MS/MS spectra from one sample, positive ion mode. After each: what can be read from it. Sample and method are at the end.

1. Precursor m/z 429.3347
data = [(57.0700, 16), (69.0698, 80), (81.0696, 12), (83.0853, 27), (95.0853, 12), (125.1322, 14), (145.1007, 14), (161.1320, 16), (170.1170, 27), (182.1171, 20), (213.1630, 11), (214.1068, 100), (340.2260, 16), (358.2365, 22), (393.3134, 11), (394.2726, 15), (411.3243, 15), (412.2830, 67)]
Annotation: Ion C28H45O3+, likely [M+H]+ of C28H44O3; structure open. Much of the strong signal is not assigned to this ion. Retention 491 s.

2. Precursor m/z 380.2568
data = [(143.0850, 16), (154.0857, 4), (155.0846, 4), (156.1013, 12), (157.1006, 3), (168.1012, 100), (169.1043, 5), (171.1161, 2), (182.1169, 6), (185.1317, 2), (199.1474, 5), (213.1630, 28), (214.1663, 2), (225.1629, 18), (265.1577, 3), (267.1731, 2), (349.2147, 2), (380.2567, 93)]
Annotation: Tentative formulas, best first: C25H34NO2+ (score 0.82, explains 90%). The first would be C25H33NO2 as [M+H]+. If C25H34NO2+: main product ions: 225.1629 C17H21+, 213.1630 C16H21+, 199.1474 C15H19+, 182.1169 C10H16NO2+, 168.1012 C9H14NO2+, 156.1013 C8H14NO2+, 143.0850 C11H11+. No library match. Retention 478 s.

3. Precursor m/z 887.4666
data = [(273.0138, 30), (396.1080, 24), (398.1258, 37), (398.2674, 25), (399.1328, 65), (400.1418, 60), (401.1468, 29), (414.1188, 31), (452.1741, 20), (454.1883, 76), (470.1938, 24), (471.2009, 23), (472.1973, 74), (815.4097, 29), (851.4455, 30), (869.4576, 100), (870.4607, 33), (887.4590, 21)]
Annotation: Mass differences fit H2O to 869.4576, 2 H2O to 851.4455. No formula scored well. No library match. Retention 480 s.

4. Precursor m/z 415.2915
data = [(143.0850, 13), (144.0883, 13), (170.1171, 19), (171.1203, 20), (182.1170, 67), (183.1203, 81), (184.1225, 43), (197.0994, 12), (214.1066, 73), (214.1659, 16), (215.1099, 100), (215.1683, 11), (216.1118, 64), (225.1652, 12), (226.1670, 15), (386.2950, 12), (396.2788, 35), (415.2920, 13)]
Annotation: By mass alone: 170.1171 C9H16NO2+, 143.0850 C11H11+. No formula scored well. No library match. Retention 497 s.

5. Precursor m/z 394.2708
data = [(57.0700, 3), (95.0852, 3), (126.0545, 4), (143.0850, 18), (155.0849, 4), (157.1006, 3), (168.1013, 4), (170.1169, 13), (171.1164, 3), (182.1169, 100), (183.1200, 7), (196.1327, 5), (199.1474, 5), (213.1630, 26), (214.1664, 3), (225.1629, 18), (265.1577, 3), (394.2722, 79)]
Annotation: Best ion formula, uncertain: C26H36NO2+. Confidence 0.64. Retention 505 s.
Peak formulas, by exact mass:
143.0850 C11H11+
168.1013 C9H14NO2+
170.1169 C9H16NO2+
182.1169 C10H16NO2+
196.1327 C11H18NO2+ (loss of C15H18)
199.1474 C15H19+ (loss of C11H17NO2)
213.1630 C16H21+ (loss of C10H15NO2)
225.1629 C17H21+ (loss of C9H15NO2)
394.2722 C26H36NO2+ precursor

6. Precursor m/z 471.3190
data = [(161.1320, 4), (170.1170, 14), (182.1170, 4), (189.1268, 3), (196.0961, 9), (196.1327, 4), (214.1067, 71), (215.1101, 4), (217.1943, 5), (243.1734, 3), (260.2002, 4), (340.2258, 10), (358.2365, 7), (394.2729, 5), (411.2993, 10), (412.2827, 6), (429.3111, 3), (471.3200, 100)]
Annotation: Mass differences fit C2H4O2 to 411.2993. By mass alone: 170.1170 C9H16NO2+, 161.1320 C12H17+. Tentative formulas, best first: C28H43N2O4+ (score 0.15, explains 96%). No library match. Retention 496 s.

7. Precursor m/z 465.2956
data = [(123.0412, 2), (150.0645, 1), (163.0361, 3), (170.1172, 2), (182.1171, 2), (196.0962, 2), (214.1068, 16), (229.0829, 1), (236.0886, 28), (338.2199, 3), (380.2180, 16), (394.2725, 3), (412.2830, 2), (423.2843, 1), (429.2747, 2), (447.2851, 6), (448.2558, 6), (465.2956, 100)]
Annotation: Best ion formula, uncertain: C28H42NaO4+. Another ion of the same compound would help confirm this. Retention 502 s.

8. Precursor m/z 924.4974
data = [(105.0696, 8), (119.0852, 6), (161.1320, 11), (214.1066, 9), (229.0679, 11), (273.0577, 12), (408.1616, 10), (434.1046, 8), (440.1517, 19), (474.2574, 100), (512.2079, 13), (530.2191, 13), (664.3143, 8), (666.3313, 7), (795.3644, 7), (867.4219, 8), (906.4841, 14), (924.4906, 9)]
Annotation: By mass alone: 161.1320 C12H17+, 119.0852 C9H11+, 105.0696 C8H9+. No formula scored well. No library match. Retention 498 s.

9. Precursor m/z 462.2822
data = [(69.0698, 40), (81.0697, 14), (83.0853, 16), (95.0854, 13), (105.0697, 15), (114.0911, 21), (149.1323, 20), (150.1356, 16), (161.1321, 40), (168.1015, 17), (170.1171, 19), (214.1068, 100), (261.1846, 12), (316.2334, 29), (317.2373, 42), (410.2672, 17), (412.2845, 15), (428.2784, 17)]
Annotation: Ion C26H40NO6+, likely [M+H]+ of C26H39NO6; structure open. Confidence 0.87. Retention 481 s.
Peak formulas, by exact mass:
69.0698 C5H9+
81.0697 C6H9+
83.0853 C6H11+
95.0854 C7H11+
105.0697 C8H9+
114.0911 C6H12NO+
149.1323 C11H17+
161.1321 C12H17+
168.1015 C9H14NO2+
170.1171 C9H16NO2+
214.1068 C10H16NO4+
261.1846 C17H25O2+

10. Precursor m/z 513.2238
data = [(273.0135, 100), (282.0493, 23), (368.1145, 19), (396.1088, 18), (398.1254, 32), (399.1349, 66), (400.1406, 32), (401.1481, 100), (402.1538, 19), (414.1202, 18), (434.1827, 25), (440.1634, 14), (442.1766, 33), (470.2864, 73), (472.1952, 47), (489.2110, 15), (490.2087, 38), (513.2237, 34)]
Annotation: No formula scored well. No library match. Retention 477 s.

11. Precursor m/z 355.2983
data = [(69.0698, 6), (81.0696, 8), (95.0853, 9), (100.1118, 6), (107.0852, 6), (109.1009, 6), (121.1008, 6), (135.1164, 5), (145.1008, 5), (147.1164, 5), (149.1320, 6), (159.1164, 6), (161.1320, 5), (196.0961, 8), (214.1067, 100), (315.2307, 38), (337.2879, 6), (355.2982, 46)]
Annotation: The ion is C25H39O+. A better scan would help confirm this. Much of the strong signal is not assigned to this ion. Retention 483 s.

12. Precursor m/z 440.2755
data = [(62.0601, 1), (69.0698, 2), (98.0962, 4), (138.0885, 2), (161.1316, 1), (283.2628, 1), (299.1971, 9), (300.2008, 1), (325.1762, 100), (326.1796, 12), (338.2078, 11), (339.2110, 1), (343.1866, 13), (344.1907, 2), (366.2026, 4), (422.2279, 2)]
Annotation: Tentative formulas, best first: C20H43NO7P+ (score 0.67, explains 75%). The first would be C20H42NO7P as [M+H]+. If C20H43NO7P+: peaks explained: 366.2026 C16H33NO6P+, 343.1866 C14H32O7P+, 338.2078 C15H33NO5P+, 325.1762 C14H30O6P+, 299.1971 C13H32O5P+. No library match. Retention 478 s.

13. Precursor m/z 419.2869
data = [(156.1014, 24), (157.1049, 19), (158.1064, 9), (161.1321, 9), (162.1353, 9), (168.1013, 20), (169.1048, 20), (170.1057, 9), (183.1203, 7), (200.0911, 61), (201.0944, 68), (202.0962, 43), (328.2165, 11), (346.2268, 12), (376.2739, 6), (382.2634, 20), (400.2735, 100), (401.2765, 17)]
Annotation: By mass alone: 161.1321 C12H17+, 156.1014 C8H14NO2+. No formula scored well. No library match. Retention 476 s.

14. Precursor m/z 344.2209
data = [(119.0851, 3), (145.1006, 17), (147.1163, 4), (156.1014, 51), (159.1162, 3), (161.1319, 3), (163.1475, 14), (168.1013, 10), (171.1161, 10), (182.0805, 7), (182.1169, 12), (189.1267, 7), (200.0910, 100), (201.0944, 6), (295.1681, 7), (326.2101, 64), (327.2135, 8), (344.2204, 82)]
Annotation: Ion C21H30NO3+, likely [M+H]+ of C21H29NO3; structure open. Confidence 0.77. Retention 479 s.
Peak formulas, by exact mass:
145.1006 C11H13+ (loss of C10H17NO3)
147.1163 C11H15+ (loss of C10H15NO3)
156.1014 C8H14NO2+ (loss of C13H16O)
163.1475 C12H19+ (loss of C9H11NO3)
168.1013 C9H14NO2+ (loss of C12H16O)
171.1161 C13H15+ (loss of C8H15NO3)
182.0805 C9H12NO3+ (loss of C12H18)
182.1169 C10H16NO2+ (loss of C11H14O)
189.1267 C13H17O+ (loss of C8H13NO2)
295.1681 C20H23O2+ (loss of CH7NO)
326.2101 C21H28NO2+ (loss of H2O)
344.2204 C21H30NO3+ precursor

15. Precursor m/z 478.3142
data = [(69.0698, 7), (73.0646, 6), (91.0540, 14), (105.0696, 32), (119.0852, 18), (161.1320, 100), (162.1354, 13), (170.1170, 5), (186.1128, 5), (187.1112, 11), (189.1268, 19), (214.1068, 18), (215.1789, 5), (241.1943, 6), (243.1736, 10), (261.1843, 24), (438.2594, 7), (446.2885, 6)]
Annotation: Ion C27H44NO6+, likely [M+H]+ of C27H43NO6; structure open. Confidence 0.83. Retention 475 s.
Peak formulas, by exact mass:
69.0698 C5H9+
73.0646 C4H9O+
91.0540 C7H7+
105.0696 C8H9+
119.0852 C9H11+
161.1320 C12H17+
170.1170 C9H16NO2+
186.1128 C9H16NO3+
187.1112 C13H15O+
189.1268 C13H17O+
214.1068 C10H16NO4+
215.1789 C16H23+
241.1943 C18H25+
243.1736 C17H23O+
261.1843 C17H25O2+
446.2885 C26H40NO5+ (loss of CH4O)

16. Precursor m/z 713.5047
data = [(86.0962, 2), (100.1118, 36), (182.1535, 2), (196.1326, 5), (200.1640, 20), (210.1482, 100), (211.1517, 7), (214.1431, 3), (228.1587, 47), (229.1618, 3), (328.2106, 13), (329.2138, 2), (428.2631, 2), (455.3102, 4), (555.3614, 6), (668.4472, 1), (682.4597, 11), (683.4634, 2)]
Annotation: Ion C37H69N4O9+, likely [M+NH4]+ of C37H65N3O9; structure open. Another ion of the same compound would help confirm this. Confidence 0.82. Retention 487 s.
Peak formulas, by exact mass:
100.1118 C6H14N+
196.1326 C11H18NO2+
200.1640 C11H22NO2+
210.1482 C12H20NO2+
228.1587 C12H22NO3+
328.2106 C17H30NO5+
455.3102 C24H43N2O6+
555.3614 C29H51N2O8+ (loss of C8H18N2O)
682.4597 C36H64N3O9+ (loss of CH5N)

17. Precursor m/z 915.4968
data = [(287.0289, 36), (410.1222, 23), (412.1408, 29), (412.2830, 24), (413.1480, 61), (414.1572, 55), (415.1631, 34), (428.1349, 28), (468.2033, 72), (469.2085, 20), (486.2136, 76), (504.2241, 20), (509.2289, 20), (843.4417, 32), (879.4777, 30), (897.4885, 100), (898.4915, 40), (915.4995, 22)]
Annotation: Mass differences fit H2O to 897.4885, 2 H2O to 879.4777. No formula scored well. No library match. Retention 505 s.

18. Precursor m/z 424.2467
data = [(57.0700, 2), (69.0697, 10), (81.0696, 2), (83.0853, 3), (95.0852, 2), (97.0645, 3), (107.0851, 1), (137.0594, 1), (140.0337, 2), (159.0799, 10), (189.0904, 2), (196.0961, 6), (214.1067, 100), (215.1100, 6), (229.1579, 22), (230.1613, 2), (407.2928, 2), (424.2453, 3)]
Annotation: Best ion formula, uncertain: C26H34NO4+. Confidence 0.51. Retention 486 s.
Peak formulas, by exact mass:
69.0697 C5H9+
159.0799 C11H11O+
196.0961 C10H14NO3+
214.1067 C10H16NO4+
229.1579 C16H21O+ (loss of C10H13NO3)
424.2453 C26H34NO4+ precursor

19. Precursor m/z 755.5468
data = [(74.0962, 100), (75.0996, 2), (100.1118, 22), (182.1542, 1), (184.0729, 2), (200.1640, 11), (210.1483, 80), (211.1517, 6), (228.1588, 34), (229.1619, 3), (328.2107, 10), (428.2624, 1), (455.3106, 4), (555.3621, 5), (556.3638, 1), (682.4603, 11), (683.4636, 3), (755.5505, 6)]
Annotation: By mass alone: 100.1118 C6H14N+, 74.0962 C4H12N+. No formula scored well. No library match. Retention 481 s.

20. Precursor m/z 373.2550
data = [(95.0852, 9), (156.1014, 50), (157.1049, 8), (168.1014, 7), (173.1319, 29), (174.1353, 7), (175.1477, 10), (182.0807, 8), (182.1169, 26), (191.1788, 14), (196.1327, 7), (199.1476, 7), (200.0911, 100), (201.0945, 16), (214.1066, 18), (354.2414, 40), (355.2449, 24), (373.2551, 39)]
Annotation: Mass differences fit H2O to 355.2449. By mass alone: 173.1319 C13H17+, 156.1014 C8H14NO2+, 95.0852 C7H11+. No formula scored well. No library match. Retention 476 s.

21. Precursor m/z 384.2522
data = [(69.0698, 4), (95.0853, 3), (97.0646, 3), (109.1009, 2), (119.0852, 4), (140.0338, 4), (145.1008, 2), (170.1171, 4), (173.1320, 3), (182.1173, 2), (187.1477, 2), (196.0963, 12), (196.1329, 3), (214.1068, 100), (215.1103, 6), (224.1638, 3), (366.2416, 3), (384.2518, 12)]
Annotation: Best ion formula, uncertain: C24H34NO3+. A better scan would help confirm this. Much of the strong signal is not assigned to this ion. Retention 483 s.

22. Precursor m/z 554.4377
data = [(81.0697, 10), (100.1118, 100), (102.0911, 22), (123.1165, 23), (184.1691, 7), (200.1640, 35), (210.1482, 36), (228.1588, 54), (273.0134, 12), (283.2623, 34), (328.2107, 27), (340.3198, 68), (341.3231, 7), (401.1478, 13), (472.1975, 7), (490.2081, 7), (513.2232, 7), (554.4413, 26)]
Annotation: By mass alone: 123.1165 C9H15+, 102.0911 C5H12NO+, 100.1118 C6H14N+, 81.0697 C6H9+. No formula scored well. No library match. Retention 479 s.

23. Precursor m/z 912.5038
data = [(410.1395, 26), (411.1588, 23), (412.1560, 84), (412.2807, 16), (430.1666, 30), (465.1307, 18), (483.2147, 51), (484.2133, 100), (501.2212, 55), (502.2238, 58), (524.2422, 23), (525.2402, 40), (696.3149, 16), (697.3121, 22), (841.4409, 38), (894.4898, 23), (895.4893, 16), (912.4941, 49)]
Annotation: No formula scored well. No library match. Retention 495 s.

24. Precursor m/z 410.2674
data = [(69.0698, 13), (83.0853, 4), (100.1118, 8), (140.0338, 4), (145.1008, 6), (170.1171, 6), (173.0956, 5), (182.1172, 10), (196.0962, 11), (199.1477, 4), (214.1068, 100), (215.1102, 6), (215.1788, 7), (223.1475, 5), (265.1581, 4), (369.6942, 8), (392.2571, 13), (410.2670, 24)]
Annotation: The ion is C26H36NO3+. Another ion of the same compound would help confirm this. Much of the strong signal is not assigned to this ion. Retention 483 s.

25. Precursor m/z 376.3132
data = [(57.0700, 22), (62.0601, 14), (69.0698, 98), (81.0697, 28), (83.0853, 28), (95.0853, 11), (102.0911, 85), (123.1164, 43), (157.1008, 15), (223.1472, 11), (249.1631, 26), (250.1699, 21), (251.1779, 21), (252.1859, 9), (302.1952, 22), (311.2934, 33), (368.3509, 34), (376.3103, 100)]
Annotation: By mass alone: 157.1008 C12H13+, 123.1164 C9H15+, 102.0911 C5H12NO+, 95.0853 C7H11+, 83.0853 C6H11+, 81.0697 C6H9+, 69.0698 C5H9+, 62.0601 C2H8NO+, 57.0700 C4H9+. No formula scored well. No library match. Retention 494 s.

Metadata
Organism or sample type: Alternaria
Instrument: Q Exactive
This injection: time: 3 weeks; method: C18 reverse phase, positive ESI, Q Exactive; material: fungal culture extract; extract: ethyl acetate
Study: Chemical and Genetic Fungal Diversity
Repository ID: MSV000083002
